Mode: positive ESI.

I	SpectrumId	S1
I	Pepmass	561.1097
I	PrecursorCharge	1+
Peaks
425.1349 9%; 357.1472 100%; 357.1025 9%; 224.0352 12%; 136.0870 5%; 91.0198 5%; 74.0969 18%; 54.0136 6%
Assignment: Small ions: 136.0870 C7H10N3+, 74.0969 C4H12N+. Formula: undetermined. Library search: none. Retention time: 729 s.

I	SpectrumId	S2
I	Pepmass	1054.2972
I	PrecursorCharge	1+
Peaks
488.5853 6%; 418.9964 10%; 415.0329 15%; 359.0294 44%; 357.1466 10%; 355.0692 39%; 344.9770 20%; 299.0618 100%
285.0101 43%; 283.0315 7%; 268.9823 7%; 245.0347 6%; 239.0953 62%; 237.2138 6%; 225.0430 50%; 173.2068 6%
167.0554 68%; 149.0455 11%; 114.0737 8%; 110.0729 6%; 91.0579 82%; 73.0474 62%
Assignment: Reads as siloxane background ion. Confidence 0.95. Retention time: 733 s.

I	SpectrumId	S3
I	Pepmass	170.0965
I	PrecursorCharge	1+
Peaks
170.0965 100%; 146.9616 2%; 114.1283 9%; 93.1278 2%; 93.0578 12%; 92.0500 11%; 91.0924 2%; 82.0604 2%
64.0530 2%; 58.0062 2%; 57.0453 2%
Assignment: Ion formula C12H12N+; adduct and structure open. A better scan would help confirm this. Confidence 0.98. Retention time: 795 s.
Peaks: 92.0500 = C6H6N+ (C6H6 lost) | 93.0578 = C6H7N+• | 170.0965 = C12H12N+ precursor

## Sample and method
Source given for the study: environmental samples
Mass spectrometer: Q Exactive
Material: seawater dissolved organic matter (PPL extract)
Method: LC-MS/MS positive mode, Q Exactive
Setting: shipboard incubation experiment
Data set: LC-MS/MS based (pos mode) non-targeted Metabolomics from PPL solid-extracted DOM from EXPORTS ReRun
